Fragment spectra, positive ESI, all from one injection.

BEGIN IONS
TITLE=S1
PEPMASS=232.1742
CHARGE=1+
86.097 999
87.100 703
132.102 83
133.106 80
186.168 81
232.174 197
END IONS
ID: [M+H]+ of C11H22N2O3; a weak lead is H-Ile-Val-OH, CCC(C)C(N)C(=O)NC(C(=O)O)C(C)C or something close to it. Likely class: Carboxylic acids and derivatives. The selected precursor is its M+1 isotope peak. Estimated probability 0.54. Elutes at 24 s.

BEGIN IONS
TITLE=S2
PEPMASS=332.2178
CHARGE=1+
86.097 314 C5H12N+
87.056 57 C3H7N2O+
128.107 71 C7H14NO+
132.102 47 C6H14NO2+
173.128 999 C8H17N2O2+
187.144 39
201.123 209 C9H17N2O3+
END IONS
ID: [M+H]+ of C15H29N3O5; a weak lead is Ser-Ile-Leu, CCC(C)C(NC(=O)C(N)CO)C(=O)NC(CC(C)C)C(=O)O or something close to it. Likely class: Carboxylic acids and derivatives. Estimated probability 0.51. Elutes at 24 s.
Chance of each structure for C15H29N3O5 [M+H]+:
Ser-Ile-Ile, CCC(C)C(NC(=O)C(NC(=O)C(N)CO)C(C)CC)C(=O)O: 0.16
Ser-Ile-Leu, CCC(C)C(NC(=O)C(N)CO)C(=O)NC(CC(C)C)C(=O)O: 0.10
Ser-Leu-Leu, CC(C)CC(NC(=O)C(CC(C)C)NC(=O)C(N)CO)C(=O)O: 0.04
Ser-Leu-Ile, CCC(C)C(NC(=O)C(CC(C)C)NC(=O)C(N)CO)C(=O)O: 0.04
something else: 0.66

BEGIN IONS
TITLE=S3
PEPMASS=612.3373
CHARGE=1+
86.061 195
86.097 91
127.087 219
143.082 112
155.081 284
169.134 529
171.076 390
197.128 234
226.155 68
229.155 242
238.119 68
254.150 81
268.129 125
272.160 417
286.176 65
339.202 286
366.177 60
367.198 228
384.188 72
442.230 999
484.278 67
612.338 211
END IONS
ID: Fragments with one fitting formula: 171.076 C7H11N2O3+, 143.082 C6H11N2O2+, 86.097 C5H12N+, 86.061 C4H8NO+. No formula scored well. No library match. Elutes at 25 s.

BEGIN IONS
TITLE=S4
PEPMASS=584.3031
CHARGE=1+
86.061 263 C4H8NO+
86.097 193 C5H12N+
116.071 56 C5H10NO2+
127.087 226 C6H11N2O+
141.102 121 C7H13N2O+
143.081 123 C6H11N2O2+
143.118 143 C7H15N2O+
155.081 257 C7H11N2O2+
169.097 222 C8H13N2O2+
171.076 408 C7H11N2O3+
189.087 216 C7H13N2O4+
226.118 118 C10H16N3O3+
229.155 91 C11H21N2O3+
244.129 553 C10H18N3O4+
268.129 130 C12H18N3O4+
286.140 362
301.151 89
311.171 103
339.166 185
343.161 65 C14H23N4O6+
414.198 999 C17H28N5O7+
584.308 101 C25H42N7O9+ (precursor)
END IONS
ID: Tentative composition C25H42N7O9+. Estimated probability 0.64. Elutes at 25 s.

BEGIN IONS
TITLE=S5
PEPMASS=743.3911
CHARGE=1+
86.061 412 C4H8NO+
86.097 205 C5H12N+
129.102 215 C6H13N2O+
143.082 197 C6H11N2O2+
157.097 162 C7H13N2O2+
171.076 377 C7H11N2O3+
189.088 69
197.165 205 C11H21N2O+
205.082 117 C7H13N2O5+
211.144 123 C11H19N2O2+
214.119 93 C9H16N3O3+
225.160 190 C12H21N2O2+
228.134 98 C10H18N3O3+
285.192 77 C13H25N4O3+
299.208 149 C14H27N4O3+
313.187 191
318.130 999
324.229 95 C17H30N3O3+
327.203 217
381.249 85
398.277 307
426.272 305
END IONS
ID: Tentative composition C32H55N8O12+. Estimated probability 0.68. Elutes at 28 s.

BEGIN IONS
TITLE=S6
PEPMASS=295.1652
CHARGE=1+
86.097 499 C5H12N+
91.055 49 C7H7+
119.049 60 C8H7O+
120.081 116 C8H10N+
136.076 999 C8H10NO+
166.086 67 C9H12NO2+
182.081 80 C9H12NO3+
231.113 35
295.165 100 C15H23N2O4+ (precursor)
END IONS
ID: Likely Ile-Tyr, CCC(C)C(N)C(=O)NC(Cc1ccc(O)cc1)C(=O)O or a close isomer (C15H22N2O4, [M+H]+). Likely class: Carboxylic acids and derivatives. Estimated probability 0.76. Elutes at 28 s.
Chance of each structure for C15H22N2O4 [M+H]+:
H-Leu-Tyr-OH, CC(C)CC(N)C(=O)NC(Cc1ccc(O)cc1)C(=O)O: 0.30
Ile-Tyr, CCC(C)C(N)C(=O)NC(Cc1ccc(O)cc1)C(=O)O: 0.06
H-Tyr-Leu-OH, CC(C)CC(NC(=O)C(N)Cc1ccc(O)cc1)C(=O)O: 0.06
something else: 0.58

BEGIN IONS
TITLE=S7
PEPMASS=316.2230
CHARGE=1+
86.097 133 C5H12N+
118.087 40
140.071 33
157.134 75 C8H17N2O+
171.149 999 C9H19N2O+
199.144 486 C10H19N2O2+
217.155 144 C10H21N2O3+ (C5H9NO lost)
END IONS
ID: [M+H]+ of C15H29N3O4; a weak lead is CC(C)C(N)C(=O)NC(C(=O)NC(C(=O)O)C(C)C)C(C)C or something close to it. Estimated probability 0.51. Elutes at 29 s.
Chance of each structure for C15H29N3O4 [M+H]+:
CC(C)C(N)C(=O)NC(C(=O)NC(C(=O)O)C(C)C)C(C)C: 0.41
something else: 0.59

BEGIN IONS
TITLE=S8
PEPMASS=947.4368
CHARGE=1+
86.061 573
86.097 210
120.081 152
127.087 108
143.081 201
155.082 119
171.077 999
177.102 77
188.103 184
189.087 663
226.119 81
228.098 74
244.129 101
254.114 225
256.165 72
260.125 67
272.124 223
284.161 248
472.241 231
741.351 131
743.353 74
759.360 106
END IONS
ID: Fragments with one fitting formula: 171.077 C7H11N2O3+, 143.081 C6H11N2O2+, 127.087 C6H11N2O+, 120.081 C8H10N+, 86.097 C5H12N+, 86.061 C4H8NO+. No formula scored well. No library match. Elutes at 31 s.

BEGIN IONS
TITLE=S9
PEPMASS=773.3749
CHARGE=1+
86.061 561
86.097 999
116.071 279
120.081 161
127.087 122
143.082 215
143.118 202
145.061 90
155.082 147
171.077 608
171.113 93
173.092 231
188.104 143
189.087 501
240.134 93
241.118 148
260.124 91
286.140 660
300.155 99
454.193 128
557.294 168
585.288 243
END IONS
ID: Fragments with one fitting formula: 171.077 C7H11N2O3+, 145.061 C5H9N2O3+, 127.087 C6H11N2O+, 120.081 C8H10N+, 116.071 C5H10NO2+, 86.097 C5H12N+, 86.061 C4H8NO+. No formula scored well. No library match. Elutes at 33 s.

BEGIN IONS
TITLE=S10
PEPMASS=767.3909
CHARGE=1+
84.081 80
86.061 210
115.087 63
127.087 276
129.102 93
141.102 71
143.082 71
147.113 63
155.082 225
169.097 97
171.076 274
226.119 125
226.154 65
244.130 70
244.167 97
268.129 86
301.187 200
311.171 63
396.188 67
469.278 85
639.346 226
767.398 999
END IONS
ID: Fragments with one fitting formula: 171.076 C7H11N2O3+, 147.113 C6H15N2O2+, 143.082 C6H11N2O2+, 115.087 C5H11N2O+, 86.061 C4H8NO+, 84.081 C5H10N+. No formula scored well. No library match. Elutes at 43 s.

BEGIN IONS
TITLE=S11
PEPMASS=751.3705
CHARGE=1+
84.081 135 C5H10N+
86.060 25 C4H8NO+
127.087 212 C6H11N2O+
129.102 157 C6H13N2O+
130.086 73 C6H12NO2+
141.102 53 C7H13N2O+
147.113 120 C6H15N2O2+
155.081 162 C7H11N2O2+
169.097 48 C8H13N2O2+
226.082 169
226.118 76 C10H16N3O3+
226.155 98 C11H20N3O2+
244.166 194 C11H22N3O3+
283.104 244
301.187 262
352.161 38
372.225 24
380.156 123
451.194 58
469.276 57
526.299 40
751.373 999 C32H51N10O11+ (precursor)
END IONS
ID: Likely formula C32H50N10O11 ([M+H]+, ion C32H51N10O11+). Estimated probability 0.73. Elutes at 44 s.

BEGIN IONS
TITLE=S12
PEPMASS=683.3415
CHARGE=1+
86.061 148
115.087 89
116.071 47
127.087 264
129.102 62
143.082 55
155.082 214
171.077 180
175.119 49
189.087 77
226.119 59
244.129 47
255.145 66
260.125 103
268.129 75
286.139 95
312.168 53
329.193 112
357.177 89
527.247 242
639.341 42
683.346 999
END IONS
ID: Fragments with one fitting formula: 171.077 C7H11N2O3+, 143.082 C6H11N2O2+, 116.071 C5H10NO2+, 115.087 C5H11N2O+, 86.061 C4H8NO+. No formula scored well. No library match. Elutes at 45 s.

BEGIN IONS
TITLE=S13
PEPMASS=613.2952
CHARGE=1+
86.061 135 C4H8NO+
115.087 94 C5H11N2O+
127.087 352 C6H11N2O+
141.102 173 C7H13N2O+
155.082 462 C7H11N2O2+
157.097 161 C7H13N2O2+
167.082 117 C8H11N2O2+
169.097 363 C8H13N2O2+
171.076 135 C7H11N2O3+
185.092 100 C8H13N2O3+
224.103 238 C10H14N3O3+
226.119 288 C10H16N3O3+
242.113 183 C10H16N3O4+
244.129 742
295.140 120
301.151 339
352.162 174
370.172 168
485.236 491
520.252 105 C23H34N7O7+ (C2H7NO3 lost)
538.262 137 C23H36N7O8+ (C2H5NO2 lost)
613.292 999 C25H41N8O10+ (precursor)
END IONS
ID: Likely formula C25H40N8O10 ([M+H]+, ion C25H41N8O10+). A better scan would help confirm this. Estimated probability 0.71. Elutes at 48 s.

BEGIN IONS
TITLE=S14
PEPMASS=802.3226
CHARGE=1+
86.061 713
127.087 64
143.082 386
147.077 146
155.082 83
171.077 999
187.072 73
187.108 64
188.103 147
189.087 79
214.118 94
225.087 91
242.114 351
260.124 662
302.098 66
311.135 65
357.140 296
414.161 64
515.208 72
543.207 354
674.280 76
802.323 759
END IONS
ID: Fragments with one fitting formula: 171.077 C7H11N2O3+, 147.077 C5H11N2O3+, 143.082 C6H11N2O2+, 86.061 C4H8NO+. No formula scored well. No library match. Elutes at 52 s.

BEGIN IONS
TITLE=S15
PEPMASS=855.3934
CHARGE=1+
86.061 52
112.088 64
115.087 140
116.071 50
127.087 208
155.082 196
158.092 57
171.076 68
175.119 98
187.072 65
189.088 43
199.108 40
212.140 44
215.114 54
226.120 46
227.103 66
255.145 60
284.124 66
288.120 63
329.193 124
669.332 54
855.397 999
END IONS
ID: Fragments with one fitting formula: 171.076 C7H11N2O3+, 127.087 C6H11N2O+, 116.071 C5H10NO2+, 115.087 C5H11N2O+, 86.061 C4H8NO+. No formula scored well. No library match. Elutes at 53 s.

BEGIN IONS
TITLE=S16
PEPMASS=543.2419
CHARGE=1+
86.061 348 C4H8NO+
90.055 94 C3H8NO2+
127.087 293 C6H11N2O+
143.082 223 C6H11N2O2+
155.081 351 C7H11N2O2+
171.076 616 C7H11N2O3+
187.072 88
187.108 743 C8H15N2O3+
189.087 140 C7H13N2O4+
199.108 371 C9H15N2O3+
227.103 474 C10H15N2O4+
244.129 116 C10H18N3O4+
258.108 84 C10H16N3O5+
268.129 105 C12H18N3O4+
284.124 203 C12H18N3O5+
351.166 120
357.177 648
369.177 92
373.172 413 C15H25N4O7+
397.172 246 C17H25N4O7+
415.182 73 C17H27N4O8+
543.241 999 C22H35N6O10+ (precursor)
END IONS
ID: Likely formula C22H34N6O10 ([M+H]+, ion C22H35N6O10+). Estimated probability 0.78. Elutes at 53 s.
Chance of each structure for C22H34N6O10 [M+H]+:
CC(NC(=O)CNC(=O)C(CCC(=O)O)NC(=O)C1CCCN1C(=O)CNC(=O)C1CC(O)CN1)C(=O)O (in silico): 0.15
something else: 0.85

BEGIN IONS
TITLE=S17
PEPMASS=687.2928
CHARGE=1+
86.061 402 C4H8NO+
127.087 999 C6H11N2O+
142.050 81 C6H8NO3+
143.082 188 C6H11N2O2+
155.082 491 C7H11N2O2+
169.097 95 C8H13N2O2+
171.076 560 C7H11N2O3+
187.072 93
189.087 110 C7H13N2O4+
211.108 108 C10H15N2O3+
226.119 124 C10H16N3O3+
268.129 166 C12H18N3O4+
300.119 259
397.172 141
454.194 139
462.184 181 C17H28N5O10+
501.230 248
525.232 168
533.220 85
541.227 80
559.236 789
687.294 802 C27H43N8O13+ (precursor)
END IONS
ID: Likely formula C27H42N8O13 ([M+H]+, ion C27H43N8O13+). Estimated probability 0.88. Elutes at 53 s.

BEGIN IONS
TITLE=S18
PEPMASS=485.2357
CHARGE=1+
86.061 346 C4H8NO+
116.071 69 C5H10NO2+
127.087 169 C6H11N2O+
141.102 124 C7H13N2O+
143.082 102 C6H11N2O2+
155.082 135 C7H11N2O2+
169.097 139 C8H13N2O2+
171.076 291 C7H11N2O3+
173.092 106 C7H13N2O3+
189.087 205 C7H13N2O4+
226.119 216 C10H16N3O3+
242.113 139 C10H16N3O4+
260.124 558 C10H18N3O5+
268.129 99 C12H18N3O4+
313.150 69 C13H21N4O5+
315.166 76 C13H23N4O5+
339.167 89 C15H23N4O5+
352.162 103 C15H22N5O5+
357.177 999 C15H25N4O6+
370.172 103 C15H24N5O6+
396.188 59 C17H26N5O6+ (C3H7NO2 lost)
485.235 332 C20H33N6O8+ (precursor)
END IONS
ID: Likely formula C20H32N6O8 ([M+H]+, ion C20H33N6O8+). Estimated probability 0.72. Elutes at 54 s.

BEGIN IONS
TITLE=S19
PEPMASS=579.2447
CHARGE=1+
75.027 95 C3H7S+
102.055 62 C4H8NO2+
129.102 125 C6H13N2O+
141.066 85 C6H9N2O2+
149.027 61 C5H9O3S+
159.076 115 C6H11N2O3+
166.053 999 C5H12NO3S+
187.071 247 C7H11N2O4+
201.123 71 C9H17N2O3+
213.123 114 C10H17N2O3+
241.118 141 C11H17N2O4+
258.109 135 C10H16N3O5+
265.122 206
312.156 80 C14H22N3O5+
315.130 104
322.143 130
368.193 65
386.204 169
393.180 187 C15H29N4O6S+
396.188 80
414.198 188
579.243 113 C22H39N6O10S+ (precursor)
END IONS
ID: Likely formula C22H38N6O10S ([M+H]+, ion C22H39N6O10S+). Estimated probability 0.81. Elutes at 54 s.

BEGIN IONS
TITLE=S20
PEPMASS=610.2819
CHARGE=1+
86.061 177 C4H8NO+
127.087 999 C6H11N2O+
139.087 32
143.082 42 C6H11N2O2+
155.082 498 C7H11N2O2+
167.082 37
171.076 195 C7H11N2O3+
183.076 31
189.087 578 C7H13N2O4+
211.108 64 C10H15N2O3+
222.124 35
228.098 49 C9H14N3O4+
250.119 155 C12H16N3O3+
268.129 159 C12H18N3O4+
286.140 998
297.156 39
325.150 143
422.203 137
456.209 195 C19H30N5O8+
553.262 92 C24H37N6O9+ (C2H3NO lost)
592.272 48 C26H38N7O9+ (H2O lost)
610.283 871 C26H40N7O10+ (precursor)
END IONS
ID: [M+H]+ of C26H39N7O10; a weak lead is NCC(=O)N1CCCC1C(=O)N1CC(O)CC1C(=O)NCC(=O)N1CCCC1C(=O)N1CC(O)CC1C(=O)NCC(=O)O or something close to it. Estimated probability 0.62. Elutes at 55 s.
Chance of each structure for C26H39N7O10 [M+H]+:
NCC(=O)N1CCCC1C(=O)N1CC(O)CC1C(=O)NCC(=O)N1CCCC1C(=O)N1CC(O)CC1C(=O)NCC(=O)O: 0.62
something else: 0.38

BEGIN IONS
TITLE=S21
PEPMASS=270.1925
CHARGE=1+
98.060 51 C5H8NO+
182.165 29
183.149 232 C10H19N2O+ (C2H5N3O lost)
210.160 32
211.144 833 C11H19N2O2+ (CH5N3 lost)
253.166 148 C12H21N4O2+ (NH3 lost)
270.192 999 C12H24N5O2+ (precursor)
END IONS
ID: [M+H]+ of C12H23N5O2; a weak lead is cyclo(L-Leu-Arg), CC(C)CC1NC(=O)C(CCCNC(=N)N)NC1=O or something close to it. Likely class: Carboxylic acids and derivatives. Estimated probability 0.51. Elutes at 56 s.
Chance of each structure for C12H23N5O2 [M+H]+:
cyclo(L-Leu-Arg), CC(C)CC1NC(=O)C(CCCNC(=N)N)NC1=O: 0.36
CCC(C)C1NC(=O)C(CCCNC(=N)N)NC1=O (in silico): 0.08
something else: 0.56

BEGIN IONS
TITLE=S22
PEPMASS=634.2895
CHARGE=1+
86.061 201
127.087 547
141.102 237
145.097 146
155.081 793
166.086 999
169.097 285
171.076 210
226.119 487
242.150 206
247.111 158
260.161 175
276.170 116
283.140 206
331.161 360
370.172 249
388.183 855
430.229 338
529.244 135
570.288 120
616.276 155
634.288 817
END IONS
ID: Fragments with one fitting formula: 171.076 C7H11N2O3+, 145.097 C6H13N2O2+, 86.061 C4H8NO+. No formula scored well. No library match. Elutes at 58 s.

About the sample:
Acquired on: Q Exactive
Sample metadata: run type: medium control; medium: iron-free medium; extract: PPL SPE, acidified to pH 2
Project: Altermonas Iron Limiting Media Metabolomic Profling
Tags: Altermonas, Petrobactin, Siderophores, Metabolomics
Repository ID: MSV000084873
